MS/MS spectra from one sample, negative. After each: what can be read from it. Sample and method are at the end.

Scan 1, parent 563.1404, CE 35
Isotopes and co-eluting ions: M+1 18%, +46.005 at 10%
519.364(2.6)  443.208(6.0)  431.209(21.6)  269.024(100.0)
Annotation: Ion C26H27O14-, likely [M-H]- of C26H28O14; structure open. This scan alone may not settle the call. Elutes at 66.6 min.
Structure candidates for C26H28O14 [M-H]-, most likely first: Apiin, O=c1cc(-c2ccc(O)cc2)oc2cc(OC3OC(CO)C(O)C(O)C3OC3OCC(O)(CO)C3O)cc(O)c12 14%; something else 86%

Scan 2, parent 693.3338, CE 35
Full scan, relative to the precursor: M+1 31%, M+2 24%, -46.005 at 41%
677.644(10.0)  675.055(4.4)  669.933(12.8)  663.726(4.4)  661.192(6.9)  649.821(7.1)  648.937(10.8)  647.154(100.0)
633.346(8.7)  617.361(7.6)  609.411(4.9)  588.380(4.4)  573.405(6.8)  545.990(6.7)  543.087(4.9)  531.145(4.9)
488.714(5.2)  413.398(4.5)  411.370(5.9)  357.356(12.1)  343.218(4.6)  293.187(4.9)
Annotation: Tentative composition C32H53O16-. This scan alone may not settle the call. Much of the strong signal is not assigned to this ion. Elutes at 66.7 min.

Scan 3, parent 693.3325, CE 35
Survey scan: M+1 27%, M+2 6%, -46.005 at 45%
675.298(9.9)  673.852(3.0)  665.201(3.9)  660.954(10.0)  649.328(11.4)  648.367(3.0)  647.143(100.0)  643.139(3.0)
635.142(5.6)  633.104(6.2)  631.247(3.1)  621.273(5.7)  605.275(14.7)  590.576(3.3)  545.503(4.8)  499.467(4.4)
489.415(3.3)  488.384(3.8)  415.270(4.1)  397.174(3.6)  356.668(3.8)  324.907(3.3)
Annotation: Tentative composition C32H53O16-. This scan alone may not settle the call. Much of the strong signal is not assigned to this ion. Elutes at 66.7 min.

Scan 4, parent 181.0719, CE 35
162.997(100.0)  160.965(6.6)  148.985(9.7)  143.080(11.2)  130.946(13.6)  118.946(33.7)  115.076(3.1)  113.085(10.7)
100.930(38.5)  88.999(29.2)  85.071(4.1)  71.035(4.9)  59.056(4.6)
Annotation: Tentative composition C6H13O6-. Much of the strong signal is not assigned to this ion. The spectrum may be mixed. Elutes at 66.8 min.

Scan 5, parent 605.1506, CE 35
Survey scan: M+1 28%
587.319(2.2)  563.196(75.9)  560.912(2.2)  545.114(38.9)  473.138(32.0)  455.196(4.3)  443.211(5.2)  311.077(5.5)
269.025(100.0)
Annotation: Tentative composition C28H29O15-. This scan alone may not settle the call. Much of the strong signal is not assigned to this ion. Elutes at 66.9 min.

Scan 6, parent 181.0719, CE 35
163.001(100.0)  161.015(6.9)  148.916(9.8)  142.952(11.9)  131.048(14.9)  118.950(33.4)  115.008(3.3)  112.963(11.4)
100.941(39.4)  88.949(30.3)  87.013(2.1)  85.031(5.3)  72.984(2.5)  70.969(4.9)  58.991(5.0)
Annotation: Tentative composition C6H13O6-. This scan alone may not settle the call. Much of the strong signal is not assigned to this ion. The spectrum may be mixed. Elutes at 66.9 min.

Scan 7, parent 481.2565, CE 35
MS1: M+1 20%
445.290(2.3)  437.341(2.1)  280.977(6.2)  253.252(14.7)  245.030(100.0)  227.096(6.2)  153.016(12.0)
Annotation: Tentative composition C22H42O9P-. This scan alone may not settle the call. Elutes at 67.0 min.

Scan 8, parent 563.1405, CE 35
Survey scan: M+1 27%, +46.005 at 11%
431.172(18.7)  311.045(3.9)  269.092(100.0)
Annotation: Ranked ion formulas (unconfirmed): C18H33N2O14P2-, score 0.13. Elutes at 67.1 min.

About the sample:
Listed for the study as a whole: Petroselinum crispum, blank sample
Instrument: LTQ-FT (Thermo Fisher Scientific)
Sample: treatment: greenhouse grown, 15N labeled; cultivar: Paramount; tissue: shoot
Project: LC-MS analysis of parsley
